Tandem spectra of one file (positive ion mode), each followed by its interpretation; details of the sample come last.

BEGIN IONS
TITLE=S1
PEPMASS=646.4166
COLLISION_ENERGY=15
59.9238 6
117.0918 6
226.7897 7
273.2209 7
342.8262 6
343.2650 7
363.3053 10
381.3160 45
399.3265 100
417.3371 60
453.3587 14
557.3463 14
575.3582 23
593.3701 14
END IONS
Likely formula C33H56O11 ([M+NH4]+, ion C33H60NO11+).

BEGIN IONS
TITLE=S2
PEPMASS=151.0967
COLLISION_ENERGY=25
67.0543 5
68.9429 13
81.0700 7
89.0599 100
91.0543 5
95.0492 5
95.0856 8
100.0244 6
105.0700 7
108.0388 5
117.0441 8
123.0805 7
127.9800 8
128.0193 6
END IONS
Likely formula C6H14O4 ([M+H]+, ion C6H15O4+). Confidence 0.90.
Peak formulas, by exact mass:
  89.0599: C4H9O2+ (loss of C2H6O2)
  67.0543: C5H7+ (loss of CH8O4)
Candidates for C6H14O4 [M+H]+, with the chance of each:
  46% Triethylene glycol, OCCOCCOCCO
  54% not listed

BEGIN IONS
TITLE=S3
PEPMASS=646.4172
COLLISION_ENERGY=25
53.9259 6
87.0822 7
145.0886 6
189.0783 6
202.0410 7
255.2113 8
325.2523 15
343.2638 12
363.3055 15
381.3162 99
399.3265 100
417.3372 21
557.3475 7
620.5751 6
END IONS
Likely formula C33H56O11 ([M+NH4]+, ion C33H60NO11+).

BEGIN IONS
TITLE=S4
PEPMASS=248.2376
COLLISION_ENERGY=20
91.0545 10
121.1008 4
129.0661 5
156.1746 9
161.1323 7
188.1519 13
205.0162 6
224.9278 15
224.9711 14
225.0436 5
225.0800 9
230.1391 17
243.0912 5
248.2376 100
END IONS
Ion formula C17H30N+; adduct and structure open. A better scan would help confirm this.

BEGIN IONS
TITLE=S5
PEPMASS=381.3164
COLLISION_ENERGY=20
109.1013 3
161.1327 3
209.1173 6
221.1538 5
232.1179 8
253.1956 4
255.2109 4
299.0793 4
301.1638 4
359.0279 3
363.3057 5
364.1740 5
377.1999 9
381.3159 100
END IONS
Tentative composition C27H41O+. A better scan would help confirm this.

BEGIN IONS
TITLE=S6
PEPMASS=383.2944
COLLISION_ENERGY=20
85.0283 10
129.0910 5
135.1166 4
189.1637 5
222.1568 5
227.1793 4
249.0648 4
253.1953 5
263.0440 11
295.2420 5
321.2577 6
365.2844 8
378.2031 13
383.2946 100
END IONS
Tentative composition C26H39O2+. Confidence 0.66.
Peak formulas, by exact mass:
  383.2946: C26H39O2+ precursor
  365.2844: C26H37O+ (loss of H2O)
  321.2577: C24H33+ (loss of C2H6O2)
  295.2420: C22H31+ (loss of C4H8O2)
  253.1953: C19H25+ (loss of C7H14O2)
  227.1793: C17H23+ (loss of C9H16O2)
  189.1637: C14H21+ (loss of C12H18O2)
  135.1166: C10H15+
  129.0910: C7H13O2+
  85.0283: C4H5O2+
Candidates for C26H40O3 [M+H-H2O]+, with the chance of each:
  16% Inecalcitol, CC(CC#CC(C)(C)O)C1CCC2C(=CC=C3CC(O)CC(O)C3)CCCC21C
  84% not listed

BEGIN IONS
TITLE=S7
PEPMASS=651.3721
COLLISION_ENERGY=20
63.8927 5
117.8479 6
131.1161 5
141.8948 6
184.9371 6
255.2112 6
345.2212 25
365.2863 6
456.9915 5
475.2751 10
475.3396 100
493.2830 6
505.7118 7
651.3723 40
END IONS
Tentative composition C33H56NaO11+. Confidence 0.54.
Peak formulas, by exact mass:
  651.3723: C33H56NaO11+ precursor
  475.3396: C27H48NaO5+ (loss of C6H8O6)
  345.2212: C25H29O+
  255.2112: C19H27+

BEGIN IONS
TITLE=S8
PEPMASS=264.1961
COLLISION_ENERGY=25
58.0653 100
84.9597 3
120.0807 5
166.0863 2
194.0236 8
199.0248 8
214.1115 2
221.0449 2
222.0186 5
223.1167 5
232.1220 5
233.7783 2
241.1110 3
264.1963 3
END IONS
Tentatively Tramadol, COc1cccc(C2(O)CCCCC2CN(C)C)c1 or a related isomer (C16H25NO2, [M+H]+). A better scan would help confirm this. Confidence 0.57.
Peak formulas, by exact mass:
  264.1963: C16H26NO2+ precursor
  120.0807: C8H10N+ (loss of C8H16O2)
  58.0653: C3H8N+
Candidates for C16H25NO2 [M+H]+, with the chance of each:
  27% Tramadol, COc1cccc(C2(O)CCCCC2CN(C)C)c1
  9% Desvenlafaxine, CN(C)CC(c1ccc(O)cc1)C1(O)CCCCC1
  3% CC1CCCC(CN(C)C)C1(O)c1cccc(O)c1
  61% not listed

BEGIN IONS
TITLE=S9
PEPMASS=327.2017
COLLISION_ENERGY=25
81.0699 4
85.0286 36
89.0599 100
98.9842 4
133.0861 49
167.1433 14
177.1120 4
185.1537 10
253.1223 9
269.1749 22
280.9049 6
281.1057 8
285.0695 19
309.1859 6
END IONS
Likely heptaethylene glycol, OCCOCCOCCOCCOCCOCCOCCO (C14H30O8, [M+H]+). Class: Organooxygen compounds. Confidence 0.72.
Peak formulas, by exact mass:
  185.1537: C11H21O2+ (loss of C3H10O6)
  167.1433: C11H19O+ (loss of C3H12O7)
  133.0861: C6H13O3+ (*CCOCCOCCO)
  89.0599: C4H9O2+ (*CCOCCO)
  85.0286: C4H5O2+
  81.0699: C6H9+
Candidates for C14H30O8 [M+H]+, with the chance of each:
  72% heptaethylene glycol, OCCOCCOCCOCCOCCOCCOCCO
  28% not listed

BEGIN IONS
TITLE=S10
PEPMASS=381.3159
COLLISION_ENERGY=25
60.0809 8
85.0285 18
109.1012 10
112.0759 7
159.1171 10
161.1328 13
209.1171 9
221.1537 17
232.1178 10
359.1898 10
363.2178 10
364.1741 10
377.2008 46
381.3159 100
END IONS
Tentative composition C27H41O+. A better scan would help confirm this.

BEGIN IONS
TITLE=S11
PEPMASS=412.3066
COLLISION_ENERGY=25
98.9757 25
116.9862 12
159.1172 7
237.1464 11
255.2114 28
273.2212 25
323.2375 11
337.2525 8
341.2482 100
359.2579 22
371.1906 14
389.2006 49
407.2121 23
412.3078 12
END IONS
Likely formula C23H38O5 ([M+NH4]+, ion C23H42NO5+). Much of the strong signal is not assigned to this ion.

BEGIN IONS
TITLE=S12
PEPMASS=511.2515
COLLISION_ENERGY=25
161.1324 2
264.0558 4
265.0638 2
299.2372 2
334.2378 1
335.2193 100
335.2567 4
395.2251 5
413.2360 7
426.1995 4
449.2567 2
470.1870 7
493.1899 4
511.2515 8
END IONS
Likely formula C24H40O10 ([M+Na]+, ion C24H40NaO10+). Confidence 0.77.
Peak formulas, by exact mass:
  511.2515: C24H40NaO10+ precursor
  335.2193: C18H32NaO4+ (loss of C6H8O6)

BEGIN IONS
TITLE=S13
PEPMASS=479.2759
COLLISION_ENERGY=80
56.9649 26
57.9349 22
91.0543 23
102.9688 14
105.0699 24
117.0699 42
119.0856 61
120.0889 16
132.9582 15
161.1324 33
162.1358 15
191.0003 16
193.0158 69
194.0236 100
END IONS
Likely formula C25H39N2O7 ([M]+, ion C25H39N2O7+). A better scan would help confirm this. Confidence 0.78.
Peak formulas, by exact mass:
  161.1324: C12H17+
  119.0856: C9H11+
  117.0699: C9H9+
  105.0699: C8H9+
  91.0543: C7H7+

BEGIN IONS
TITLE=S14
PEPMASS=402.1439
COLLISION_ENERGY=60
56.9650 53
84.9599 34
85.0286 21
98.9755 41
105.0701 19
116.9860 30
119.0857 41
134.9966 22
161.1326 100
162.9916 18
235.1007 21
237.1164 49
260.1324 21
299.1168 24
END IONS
Reads as calcium adduct ion (CaC16H28NO8+). Confidence 0.52.

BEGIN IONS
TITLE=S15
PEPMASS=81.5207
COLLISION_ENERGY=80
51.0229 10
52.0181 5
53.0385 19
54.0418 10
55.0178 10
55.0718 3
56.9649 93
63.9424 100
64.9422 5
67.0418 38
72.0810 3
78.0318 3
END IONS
No annotation.

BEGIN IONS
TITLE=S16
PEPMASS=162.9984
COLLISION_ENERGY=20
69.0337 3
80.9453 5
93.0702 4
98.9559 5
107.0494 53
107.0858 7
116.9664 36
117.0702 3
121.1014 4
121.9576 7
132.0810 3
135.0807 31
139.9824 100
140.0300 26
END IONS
Likely inorganic or metal-containing ion. A better scan would help confirm this. Confidence 0.78.

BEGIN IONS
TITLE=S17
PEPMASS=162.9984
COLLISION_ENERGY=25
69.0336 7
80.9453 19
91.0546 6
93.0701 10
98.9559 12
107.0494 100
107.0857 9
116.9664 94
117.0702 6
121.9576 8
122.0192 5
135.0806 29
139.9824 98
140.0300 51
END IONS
Likely inorganic or metal-containing ion. A better scan would help confirm this. Confidence 0.78.

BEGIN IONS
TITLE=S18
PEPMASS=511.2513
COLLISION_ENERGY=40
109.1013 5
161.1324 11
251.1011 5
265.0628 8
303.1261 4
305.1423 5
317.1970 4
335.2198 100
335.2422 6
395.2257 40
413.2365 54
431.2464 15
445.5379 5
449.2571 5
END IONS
Likely formula C24H40O10 ([M+Na]+, ion C24H40NaO10+). Confidence 0.76.
Peak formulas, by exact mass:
  335.2198: C18H32NaO4+ (loss of C6H8O6)
  317.1970: C16H29O6+ (loss of C8H11NaO4)
  161.1324: C12H17+
  109.1013: C8H13+

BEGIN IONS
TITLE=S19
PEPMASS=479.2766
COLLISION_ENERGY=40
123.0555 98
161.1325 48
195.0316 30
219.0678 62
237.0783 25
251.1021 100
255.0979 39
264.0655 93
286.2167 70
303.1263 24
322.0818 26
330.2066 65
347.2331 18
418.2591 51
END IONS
Likely formula C25H39N2O7 ([M]+, ion C25H39N2O7+). Confidence 0.82.
Peak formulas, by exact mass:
  418.2591: C24H36NO5+ (loss of CH3NO2)
  347.2331: C20H31N2O3+ (loss of C5H8O4)
  330.2066: C20H28NO3+ (loss of C5H11NO4)
  286.2167: C19H28NO+ (loss of C6H11NO6)
  255.0979: C11H15N2O5+
  251.1021: C12H15N2O4+
  237.0783: C15H11NO2+•
  219.0678: C15H9NO+•
  161.1325: C12H17+
  123.0555: C6H7N2O+

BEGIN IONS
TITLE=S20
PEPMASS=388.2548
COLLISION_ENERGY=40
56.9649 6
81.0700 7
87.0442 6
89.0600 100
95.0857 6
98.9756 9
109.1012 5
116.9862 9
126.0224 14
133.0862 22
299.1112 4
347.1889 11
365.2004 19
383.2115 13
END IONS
Likely Octaethylene glycol, OCCOCCOCCOCCOCCOCCOCCOCCO (C16H34O9, [M+NH4]+). Confidence 0.85.
Peak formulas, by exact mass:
  133.0862: C6H13O3+ (*CCOCCOCCO)
  109.1012: C8H13+
  95.0857: C7H11+
  89.0600: C4H9O2+ (*CCOCCO)
  87.0442: C4H7O2+
  81.0700: C6H9+
Candidates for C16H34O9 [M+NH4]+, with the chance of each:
  85% Octaethylene glycol, OCCOCCOCCOCCOCCOCCOCCOCCO
  15% not listed

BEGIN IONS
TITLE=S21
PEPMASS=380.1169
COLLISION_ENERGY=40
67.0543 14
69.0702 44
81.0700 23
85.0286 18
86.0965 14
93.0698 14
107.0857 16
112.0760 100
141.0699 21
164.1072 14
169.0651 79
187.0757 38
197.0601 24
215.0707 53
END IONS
Tentative composition C18H22NO6S+. A better scan would help confirm this. Confidence 0.70.
Peak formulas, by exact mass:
  215.0707: C13H11O3+ (loss of C5H11NO3S)
  197.0601: C13H9O2+ (loss of C5H13NO4S)
  187.0757: C12H11O2+ (loss of C6H11NO4S)
  169.0651: C12H9O+
  164.1072: C10H14NO+
  141.0699: C11H9+
  112.0760: C6H10NO+
  107.0857: C8H11+
  93.0698: C7H9+
  86.0965: C5H12N+
  85.0286: C4H5O2+
  81.0700: C6H9+
  69.0702: C5H9+
  67.0543: C5H7+

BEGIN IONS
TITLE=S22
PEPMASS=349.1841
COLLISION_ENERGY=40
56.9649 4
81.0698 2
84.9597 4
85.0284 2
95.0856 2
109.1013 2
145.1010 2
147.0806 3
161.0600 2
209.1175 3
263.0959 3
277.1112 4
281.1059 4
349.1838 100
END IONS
Tentative composition C14H30NaO8+. Another ion of the same compound would help confirm this.

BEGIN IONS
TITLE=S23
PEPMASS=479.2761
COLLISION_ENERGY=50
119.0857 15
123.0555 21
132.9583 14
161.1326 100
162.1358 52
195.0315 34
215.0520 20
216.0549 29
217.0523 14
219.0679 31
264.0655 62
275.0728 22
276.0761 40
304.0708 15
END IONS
Likely formula C25H39N2O7 ([M]+, ion C25H39N2O7+). A better scan would help confirm this. Confidence 0.78.
Peak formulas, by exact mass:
  219.0679: C15H9NO+•
  161.1326: C12H17+
  123.0555: C6H7N2O+
  119.0857: C9H11+

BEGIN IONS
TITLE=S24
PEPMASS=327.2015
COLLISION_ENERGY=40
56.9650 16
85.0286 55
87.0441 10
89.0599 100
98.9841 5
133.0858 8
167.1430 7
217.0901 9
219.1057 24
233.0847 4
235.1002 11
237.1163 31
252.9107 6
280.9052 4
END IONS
[M+H]+ of C14H30O8; best candidate, uncertain: heptaethylene glycol, OCCOCCOCCOCCOCCOCCOCCO. Class: Organooxygen compounds. Confidence 0.62.
Peak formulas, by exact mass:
  167.1430: C11H19O+ (loss of C3H12O7)
  133.0858: C6H13O3+ (loss of C8H18O5)
  89.0599: C4H9O2+
  87.0441: C4H7O2+
  85.0286: C4H5O2+
Candidates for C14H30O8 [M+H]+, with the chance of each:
  62% heptaethylene glycol, OCCOCCOCCOCCOCCOCCOCCO
  3% CCOC(O)COCCOCCOCCOCCOCCO
  35% not listed

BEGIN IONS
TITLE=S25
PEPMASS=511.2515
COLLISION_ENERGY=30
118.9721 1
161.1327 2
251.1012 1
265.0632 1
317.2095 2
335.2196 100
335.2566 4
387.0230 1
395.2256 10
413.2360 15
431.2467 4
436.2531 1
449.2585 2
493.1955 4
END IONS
Likely formula C24H40O10 ([M+Na]+, ion C24H40NaO10+). Confidence 0.78.
Peak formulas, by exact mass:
  335.2196: C18H32NaO4+ (loss of C6H8O6)

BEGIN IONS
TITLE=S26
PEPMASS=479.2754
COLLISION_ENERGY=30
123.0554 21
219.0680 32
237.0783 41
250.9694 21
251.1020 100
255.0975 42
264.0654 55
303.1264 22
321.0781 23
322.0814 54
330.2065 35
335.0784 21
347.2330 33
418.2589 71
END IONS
Ion formula C25H39N2O7+; adduct and structure open. A better scan would help confirm this.

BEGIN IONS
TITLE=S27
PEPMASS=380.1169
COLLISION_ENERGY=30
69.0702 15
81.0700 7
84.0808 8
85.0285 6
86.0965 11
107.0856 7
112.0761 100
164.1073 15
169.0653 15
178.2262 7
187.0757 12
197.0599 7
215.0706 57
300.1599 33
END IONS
Tentative composition C18H22NO6S+. Confidence 0.72.
Peak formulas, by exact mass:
  300.1599: C18H22NO3+ (loss of SO3)
  215.0706: C13H11O3+ (loss of C5H11NO3S)
  197.0599: C13H9O2+ (loss of C5H13NO4S)
  187.0757: C12H11O2+ (loss of C6H11NO4S)
  169.0653: C12H9O+
  164.1073: C10H14NO+
  112.0761: C6H10NO+
  107.0856: C8H11+
  86.0965: C5H12N+
  85.0285: C4H5O2+
  84.0808: C5H10N+
  81.0700: C6H9+
  69.0702: C5H9+
Candidates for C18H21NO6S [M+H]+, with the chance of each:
  5% O=C(C=CC=CC=Cc1ccc(OS(=O)(=O)O)c(O)c1)N1CCCCC1 (in silico)
  5% O=C(C=CC=CC=Cc1ccc(O)c(OS(=O)(=O)O)c1)N1CCCCC1 (in silico)
  90% not listed

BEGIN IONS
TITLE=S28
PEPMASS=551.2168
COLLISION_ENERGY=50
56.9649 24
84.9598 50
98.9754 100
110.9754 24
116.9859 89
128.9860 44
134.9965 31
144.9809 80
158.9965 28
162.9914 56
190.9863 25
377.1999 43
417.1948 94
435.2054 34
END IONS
Unassigned.

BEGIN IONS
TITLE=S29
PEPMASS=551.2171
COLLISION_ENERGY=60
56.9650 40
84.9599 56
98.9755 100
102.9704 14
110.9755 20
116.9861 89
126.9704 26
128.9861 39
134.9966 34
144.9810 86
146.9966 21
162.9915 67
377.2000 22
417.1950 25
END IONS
Unknown.

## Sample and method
Study organism: Homo sapiens
Project: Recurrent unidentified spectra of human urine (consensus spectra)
